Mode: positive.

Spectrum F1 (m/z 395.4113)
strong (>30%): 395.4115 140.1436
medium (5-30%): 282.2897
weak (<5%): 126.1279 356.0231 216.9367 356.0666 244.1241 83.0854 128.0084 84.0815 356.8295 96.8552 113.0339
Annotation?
Likely HALS: 61260-55-7, CC1(C)CC(NCCCCCCNC2CC(C)(C)NC(C)(C)C2)CC(C)(C)N1 (C24H50N4, [M+H]+). Eluted at 1.1 min.
Candidates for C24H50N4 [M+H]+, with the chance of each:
  HALS: 61260-55-7, CC1(C)CC(NCCCCCCNC2CC(C)(C)NC(C)(C)C2)CC(C)(C)N1 0.73
  CC1NC(C)(C)CC(NCCCCCCNC2CC(C)(C)NC(C)C2C)C1C 0.05
  not listed 0.22
Peak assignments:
  395.4115: C24H51N4+ precursor
  140.1436: C9H18N+ (piece *C1CC(C)(C)NC(C)(C)C1)
  126.1279: C8H16N+

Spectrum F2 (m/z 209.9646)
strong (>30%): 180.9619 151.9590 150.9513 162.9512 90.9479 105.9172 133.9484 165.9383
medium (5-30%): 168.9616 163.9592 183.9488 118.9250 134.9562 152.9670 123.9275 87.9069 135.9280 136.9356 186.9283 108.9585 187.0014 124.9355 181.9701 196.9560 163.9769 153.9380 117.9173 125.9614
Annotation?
Likely inorganic or metal-containing ion. Eluted at 0.3 min.

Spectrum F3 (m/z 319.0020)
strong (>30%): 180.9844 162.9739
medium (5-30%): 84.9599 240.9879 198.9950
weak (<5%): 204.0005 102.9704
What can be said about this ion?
Likely inorganic or metal-containing ion. Eluted at 0.3 min.

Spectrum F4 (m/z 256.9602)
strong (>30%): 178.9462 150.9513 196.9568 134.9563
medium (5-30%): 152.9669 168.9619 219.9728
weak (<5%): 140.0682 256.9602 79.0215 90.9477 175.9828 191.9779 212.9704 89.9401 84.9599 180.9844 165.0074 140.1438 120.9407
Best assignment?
Likely inorganic or metal-containing ion. Eluted at 0.3 min.

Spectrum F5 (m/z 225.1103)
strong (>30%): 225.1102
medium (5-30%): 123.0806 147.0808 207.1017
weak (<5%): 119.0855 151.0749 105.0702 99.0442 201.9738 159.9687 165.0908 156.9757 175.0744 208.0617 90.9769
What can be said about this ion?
Tentative composition C10H18NaO4+. This spectrum alone may not be enough to confirm it. Eluted at 2.4 min.
Peak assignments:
  225.1102: C10H18NaO4+ precursor
  165.0908: C10H13O2+ (H5NaO2 lost)
  151.0749: C9H11O2+ (CH7NaO2 lost)
  147.0808: C10H11O+ (H7NaO3 lost)
  123.0806: C8H11O+ (C2H7NaO3 lost)
  119.0855: C9H11+ (CH7NaO4 lost)
  105.0702: C8H9+ (C2H9NaO4 lost)
  99.0442: C5H7O2+ (C5H11NaO2 lost)

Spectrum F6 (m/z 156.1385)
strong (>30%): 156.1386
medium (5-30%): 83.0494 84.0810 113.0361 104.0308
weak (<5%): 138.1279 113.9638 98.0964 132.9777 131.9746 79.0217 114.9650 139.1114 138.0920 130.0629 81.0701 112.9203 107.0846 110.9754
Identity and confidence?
Tentatively Triacetonamine, CC1(C)CC(=O)CC(C)(C)N1 (C9H17NO, [M+H]+). This scan alone may not settle the call. Eluted at 0.4 min.
Candidates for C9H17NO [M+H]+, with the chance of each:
  Triacetonamine, CC1(C)CC(=O)CC(C)(C)N1 0.60
  8-amino-2-methyloct-2-en-4-one, CC(C)=CC(=O)CCCCN 0.06
  not listed 0.34
Peak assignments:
  156.1386: C9H18NO+ precursor
  139.1114: C9H15O+ (NH3 lost)
  138.1279: C9H16N+ (H2O lost)
  98.0964: C6H12N+ (C3H6O lost)
  84.0810: C5H10N+ (C4H8O lost)
  83.0494: C5H7O+ (C4H11N lost)
  81.0701: C6H9+ (C3H9NO lost)

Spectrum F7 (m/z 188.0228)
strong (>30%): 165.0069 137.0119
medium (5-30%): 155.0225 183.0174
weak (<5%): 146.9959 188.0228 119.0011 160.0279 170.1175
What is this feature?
Probably not a sample metabolite as such: calcium adduct ion, CaC5H10NO4+. Eluted at 0.3 min.

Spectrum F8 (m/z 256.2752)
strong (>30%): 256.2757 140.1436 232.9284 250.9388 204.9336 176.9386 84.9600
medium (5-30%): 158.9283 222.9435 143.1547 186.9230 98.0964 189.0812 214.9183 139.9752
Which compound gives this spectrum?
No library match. Formula: undetermined. Small ions: 143.1547 C8H19N2+, 140.1436 C9H18N+, 98.0964 C6H12N+. Eluted at 2.2 min.

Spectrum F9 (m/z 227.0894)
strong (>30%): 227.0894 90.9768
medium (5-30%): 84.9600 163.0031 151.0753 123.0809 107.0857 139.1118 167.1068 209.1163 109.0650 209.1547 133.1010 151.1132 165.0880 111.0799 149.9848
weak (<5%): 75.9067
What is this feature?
Composition C9H16NaO5+; not identified further. This ion alone may not settle the call. Eluted at 2.5 min.

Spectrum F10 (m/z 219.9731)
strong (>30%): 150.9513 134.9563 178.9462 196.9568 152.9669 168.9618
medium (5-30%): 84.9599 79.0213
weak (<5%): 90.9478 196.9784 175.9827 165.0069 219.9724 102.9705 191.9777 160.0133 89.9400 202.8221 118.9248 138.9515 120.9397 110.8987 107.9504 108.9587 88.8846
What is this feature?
Likely inorganic or metal-containing ion. Eluted at 0.4 min.

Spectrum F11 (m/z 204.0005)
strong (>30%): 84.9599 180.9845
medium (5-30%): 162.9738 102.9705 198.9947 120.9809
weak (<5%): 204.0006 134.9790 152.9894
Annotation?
Likely inorganic or metal-containing ion. Eluted at 0.4 min.

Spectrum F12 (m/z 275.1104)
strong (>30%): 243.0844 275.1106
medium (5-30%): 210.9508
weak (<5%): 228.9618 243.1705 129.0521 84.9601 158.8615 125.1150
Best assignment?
Likely formula C10H20O7 ([M+Na]+, ion C10H20NaO7+). This ion alone may not settle the call. Eluted at 0.6 min.
Peak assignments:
  275.1106: C10H20NaO7+ precursor
  243.0844: C9H16NaO6+ (CH4O lost)

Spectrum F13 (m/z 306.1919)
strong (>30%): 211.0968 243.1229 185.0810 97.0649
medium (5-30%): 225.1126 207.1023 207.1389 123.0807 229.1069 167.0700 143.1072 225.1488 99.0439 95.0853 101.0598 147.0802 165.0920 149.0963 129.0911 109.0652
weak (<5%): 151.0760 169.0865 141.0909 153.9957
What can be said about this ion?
Likely formula C14H24O6 ([M+NH4]+, ion C14H28NO6+). This scan alone may not settle the call. Eluted at 2.4 min.
Peak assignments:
  243.1229: C12H19O5+ (C2H9NO lost)
  229.1069: C11H17O5+ (C3H11NO lost)
  225.1488: C13H21O3+ (CH7NO3 lost)
  225.1126: C12H17O4+ (C2H11NO2 lost)
  211.0968: C11H15O4+ (C3H13NO2 lost)
  207.1389: C13H19O2+ (CH9NO4 lost)
  207.1023: C12H15O3+ (C2H13NO3 lost)
  167.0700: C9H11O3+ (C5H17NO3 lost)
  165.0920: C10H13O2+ (C4H15NO4 lost)
  151.0760: C9H11O2+ (C5H17NO4 lost)
  149.0963: C10H13O+ (C4H15NO5 lost)
  147.0802: C10H11O+ (C4H17NO5 lost)
  143.1072: C8H15O2+ (C6H13NO4 lost)
  141.0909: C8H13O2+ (C6H15NO4 lost)
  129.0911: C7H13O2+ (C7H15NO4 lost)
  123.0807: C8H11O+ (C6H17NO5 lost)
  109.0652: C7H9O+ (C7H19NO5 lost)
  101.0598: C5H9O2+
  99.0439: C5H7O2+
  97.0649: C6H9O+
  95.0853: C7H11+

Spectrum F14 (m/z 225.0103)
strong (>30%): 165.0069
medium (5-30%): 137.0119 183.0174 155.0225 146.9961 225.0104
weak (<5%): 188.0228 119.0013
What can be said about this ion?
Tentative composition C7H10KN2O2S+. Eluted at 0.3 min.
Peak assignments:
  225.0104: C7H10KN2O2S+ precursor
  165.0069: C5H6KN2O2+ (C2H4S lost)
  155.0225: C4H8KN2O2+ (C3H2S lost)
  146.9961: C5H4KN2O+ (C2H6OS lost)
  137.0119: C4H6KN2O+ (C3H4OS lost)

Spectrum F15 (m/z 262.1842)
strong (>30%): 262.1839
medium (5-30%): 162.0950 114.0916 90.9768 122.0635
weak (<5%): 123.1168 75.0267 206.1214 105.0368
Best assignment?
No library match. Formula: undetermined. Small ions: 114.0916 C6H12NO+. Eluted at 1.8 min.

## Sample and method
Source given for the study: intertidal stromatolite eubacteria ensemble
Acquired on: Q Exactive
Preparation in this study: Stromatolite extracts and Combiflash C18 fractions analysed by LC-MS/MS on a Q Exactive.
Setting: intertidal pool
Title: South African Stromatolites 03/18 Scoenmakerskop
